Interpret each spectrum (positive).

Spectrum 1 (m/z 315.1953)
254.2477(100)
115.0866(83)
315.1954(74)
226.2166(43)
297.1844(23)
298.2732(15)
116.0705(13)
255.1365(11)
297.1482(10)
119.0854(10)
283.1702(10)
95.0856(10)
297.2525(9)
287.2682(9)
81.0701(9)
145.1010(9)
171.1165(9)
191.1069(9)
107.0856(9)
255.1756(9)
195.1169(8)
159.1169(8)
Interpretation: Composition C20H27O3+; not identified further. A better scan would help confirm this. Much of the strong signal is not assigned to this ion. RT 9.5 min.

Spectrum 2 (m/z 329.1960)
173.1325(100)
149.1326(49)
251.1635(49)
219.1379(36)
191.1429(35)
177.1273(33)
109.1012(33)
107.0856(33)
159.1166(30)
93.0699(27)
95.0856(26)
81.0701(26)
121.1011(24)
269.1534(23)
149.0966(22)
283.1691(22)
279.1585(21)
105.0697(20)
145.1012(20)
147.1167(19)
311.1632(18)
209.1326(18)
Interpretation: Ion C17H29O6+, likely [M+H]+ of C17H28O6; structure open. Estimated probability 0.82. RT 9.5 min.
Fragment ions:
81.0701 C6H9+
93.0699 C7H9+
95.0856 C7H11+
105.0697 C8H9+
107.0856 C8H11+
109.1012 C8H13+
121.1011 C9H13+
145.1012 C11H13+
147.1167 C11H15+
149.0966 C10H13O+
149.1326 C11H17+
159.1166 C12H15+
173.1325 C13H17+
177.1273 C12H17O+
191.1429 C13H19O+
209.1326 C16H17+
219.1379 C14H19O2+
251.1635 C15H23O3+
279.1585 C16H23O4+

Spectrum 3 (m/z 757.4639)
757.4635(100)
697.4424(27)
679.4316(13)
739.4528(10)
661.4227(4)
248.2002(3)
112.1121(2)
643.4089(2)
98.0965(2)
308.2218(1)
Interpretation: Ion C42H65N2O10+, likely [M+H]+ of C42H64N2O10; structure open. Estimated probability 0.74. RT 9.4 min.
Structure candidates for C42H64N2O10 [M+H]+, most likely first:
CNCCNCC1(O)C2OC(=O)C=C2C2C(CC3(O)C2(C)CCC2C3(O)CC3CC(C(C)C4CCCC4)CCC4C(O)CCC2(C=O)C34OC(C)=O)C1O (in silico): 0.05
CNCCNCC1(O)C2OC(=O)C=C2C2C(CC3(OC(C)=O)C2(C)CCC2C3(O)CC3CC(C(C)C4CCCC4)CCC4C(O)CCC2(C=O)C34O)C1O (in silico): 0.03
CNCCNCC1(O)C2OC(=O)C=C2C2C(CC3(O)C2(C)CCC2C3(O)CC3CC(C(C)C4CCCC4)CCC4C(OC(C)=O)CCC2(C=O)C34O)C1O (in silico): 0.03
something else: 0.89
Fragment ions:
98.0965 C6H12N+
112.1121 C7H14N+
248.2002 C16H26NO+
308.2218 C18H30NO3+
643.4089 C40H55N2O5+
661.4227 C40H57N2O6+
679.4316 C40H59N2O7+
697.4424 C40H61N2O8+
739.4528 C42H63N2O9+
757.4635 C42H65N2O10+ (precursor)

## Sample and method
Source given for the study: environmental samples
MS platform: Q Exactive
Run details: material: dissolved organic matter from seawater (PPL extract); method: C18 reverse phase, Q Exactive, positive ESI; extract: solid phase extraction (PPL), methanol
Study: Lab ETNP 2017 and 2018
Keywords: DOM, marine metabolomes
Accession: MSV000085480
